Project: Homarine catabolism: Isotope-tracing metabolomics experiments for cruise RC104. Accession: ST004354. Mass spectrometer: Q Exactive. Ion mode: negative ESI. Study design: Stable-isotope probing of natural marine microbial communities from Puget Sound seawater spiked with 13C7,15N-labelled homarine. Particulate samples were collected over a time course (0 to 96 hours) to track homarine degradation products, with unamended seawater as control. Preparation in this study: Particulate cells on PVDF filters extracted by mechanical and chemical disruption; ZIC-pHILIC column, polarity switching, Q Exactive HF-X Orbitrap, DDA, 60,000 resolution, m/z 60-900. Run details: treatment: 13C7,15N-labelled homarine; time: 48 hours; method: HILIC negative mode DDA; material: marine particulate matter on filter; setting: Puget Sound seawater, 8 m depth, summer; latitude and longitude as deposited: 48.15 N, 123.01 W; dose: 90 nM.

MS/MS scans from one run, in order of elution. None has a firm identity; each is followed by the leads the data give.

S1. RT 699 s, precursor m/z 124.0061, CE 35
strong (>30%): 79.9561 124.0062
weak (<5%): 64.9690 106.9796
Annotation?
Reads as inorganic or metal-containing ion. (p = 0.80)

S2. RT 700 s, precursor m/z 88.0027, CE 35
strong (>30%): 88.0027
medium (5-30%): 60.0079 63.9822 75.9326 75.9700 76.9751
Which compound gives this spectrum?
Reads as inorganic or metal-containing ion. (p = 0.65)

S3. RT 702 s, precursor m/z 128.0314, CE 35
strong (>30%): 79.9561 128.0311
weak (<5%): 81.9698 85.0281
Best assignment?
Reads as inorganic or metal-containing ion. This scan alone may not settle the call. (p = 0.78)

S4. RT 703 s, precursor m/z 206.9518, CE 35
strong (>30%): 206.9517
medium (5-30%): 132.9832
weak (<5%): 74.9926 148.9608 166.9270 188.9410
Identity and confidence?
Reads as inorganic or metal-containing ion. This scan alone may not settle the call. (p = 0.78)

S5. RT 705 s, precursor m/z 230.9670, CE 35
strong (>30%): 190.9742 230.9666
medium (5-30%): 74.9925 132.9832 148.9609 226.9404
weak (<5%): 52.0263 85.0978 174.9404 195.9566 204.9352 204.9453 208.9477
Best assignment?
Reads as inorganic or metal-containing ion. (p = 0.80)

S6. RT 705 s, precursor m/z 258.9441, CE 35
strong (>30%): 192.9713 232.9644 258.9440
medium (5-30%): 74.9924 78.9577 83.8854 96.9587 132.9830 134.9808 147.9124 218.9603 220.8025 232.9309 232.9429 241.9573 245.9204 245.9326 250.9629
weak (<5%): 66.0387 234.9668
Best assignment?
Reads as inorganic or metal-containing ion. (p = 0.80)

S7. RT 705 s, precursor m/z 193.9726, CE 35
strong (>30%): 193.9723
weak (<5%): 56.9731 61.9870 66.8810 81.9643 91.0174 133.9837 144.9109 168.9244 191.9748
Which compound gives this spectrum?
Reads as inorganic or metal-containing ion. (p = 0.65)

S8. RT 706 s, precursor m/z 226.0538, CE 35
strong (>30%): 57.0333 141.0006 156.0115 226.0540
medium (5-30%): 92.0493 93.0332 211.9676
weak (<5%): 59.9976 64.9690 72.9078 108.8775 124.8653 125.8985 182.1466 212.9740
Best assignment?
Ion formula C10H12NO3S-; adduct and structure open. This scan alone may not settle the call.

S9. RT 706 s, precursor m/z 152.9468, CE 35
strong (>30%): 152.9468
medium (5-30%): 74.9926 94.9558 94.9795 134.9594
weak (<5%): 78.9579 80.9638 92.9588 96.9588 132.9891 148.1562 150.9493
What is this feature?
Reads as inorganic or metal-containing ion. (p = 0.80)

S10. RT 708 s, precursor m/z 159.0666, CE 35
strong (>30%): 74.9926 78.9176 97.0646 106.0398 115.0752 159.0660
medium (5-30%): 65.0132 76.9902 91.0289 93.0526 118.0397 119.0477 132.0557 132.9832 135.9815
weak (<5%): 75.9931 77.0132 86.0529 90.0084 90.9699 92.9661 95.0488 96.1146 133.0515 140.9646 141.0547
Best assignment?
Ion formula probably C7H11O4-. This scan alone may not settle the call. Some main peaks are unassigned, so the spectrum may be mixed.

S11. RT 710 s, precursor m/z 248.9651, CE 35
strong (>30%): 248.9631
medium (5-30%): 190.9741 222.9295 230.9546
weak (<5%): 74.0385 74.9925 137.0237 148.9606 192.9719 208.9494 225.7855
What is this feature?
Reads as inorganic or metal-containing ion. (p = 0.80)

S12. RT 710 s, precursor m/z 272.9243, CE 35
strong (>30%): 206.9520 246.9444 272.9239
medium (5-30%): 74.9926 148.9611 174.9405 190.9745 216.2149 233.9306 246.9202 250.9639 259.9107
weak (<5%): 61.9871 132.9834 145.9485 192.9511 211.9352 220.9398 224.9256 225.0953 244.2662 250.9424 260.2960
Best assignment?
Reads as inorganic or metal-containing ion. (p = 0.80)

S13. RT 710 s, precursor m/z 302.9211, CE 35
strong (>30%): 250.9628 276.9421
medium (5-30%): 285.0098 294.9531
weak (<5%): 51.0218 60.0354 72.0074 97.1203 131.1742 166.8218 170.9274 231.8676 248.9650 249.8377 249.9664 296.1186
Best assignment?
Reads as inorganic or metal-containing ion. (p = 0.80)

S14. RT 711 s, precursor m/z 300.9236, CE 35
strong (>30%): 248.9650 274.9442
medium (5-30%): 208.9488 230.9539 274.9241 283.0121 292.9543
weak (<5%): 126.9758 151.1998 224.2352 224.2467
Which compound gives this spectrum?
Reads as inorganic or metal-containing ion. (p = 0.80)

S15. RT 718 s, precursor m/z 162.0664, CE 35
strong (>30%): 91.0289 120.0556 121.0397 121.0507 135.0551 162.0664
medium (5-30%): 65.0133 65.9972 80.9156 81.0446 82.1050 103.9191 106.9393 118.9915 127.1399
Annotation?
Mass differences fit HCN to 135.0551, C2H2O to 120.0556.

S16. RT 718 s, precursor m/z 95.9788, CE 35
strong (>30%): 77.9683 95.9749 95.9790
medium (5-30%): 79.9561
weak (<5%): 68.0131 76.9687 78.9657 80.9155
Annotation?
Reads as inorganic or metal-containing ion. (p = 0.80)

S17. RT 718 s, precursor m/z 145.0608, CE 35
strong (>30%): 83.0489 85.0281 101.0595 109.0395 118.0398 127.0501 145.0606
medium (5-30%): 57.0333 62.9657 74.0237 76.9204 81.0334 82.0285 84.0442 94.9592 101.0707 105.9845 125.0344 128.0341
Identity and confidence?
Mass differences fit NH3 to 128.0341, H2O to 127.0501, 2 H2O to 109.0395, CO2 to 101.0707.

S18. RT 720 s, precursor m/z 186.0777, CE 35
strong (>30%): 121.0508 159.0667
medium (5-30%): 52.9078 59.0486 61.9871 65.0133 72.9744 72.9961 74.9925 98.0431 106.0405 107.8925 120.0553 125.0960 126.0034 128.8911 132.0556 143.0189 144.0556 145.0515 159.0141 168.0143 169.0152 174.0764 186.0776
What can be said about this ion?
Ion formula probably C9H8N5-. This spectrum alone may not be enough to confirm it.

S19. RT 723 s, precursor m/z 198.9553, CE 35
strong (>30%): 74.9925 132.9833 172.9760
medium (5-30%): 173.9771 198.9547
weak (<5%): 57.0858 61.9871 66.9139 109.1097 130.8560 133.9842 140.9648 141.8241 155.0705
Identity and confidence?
Reads as inorganic or metal-containing ion. (p = 0.80)
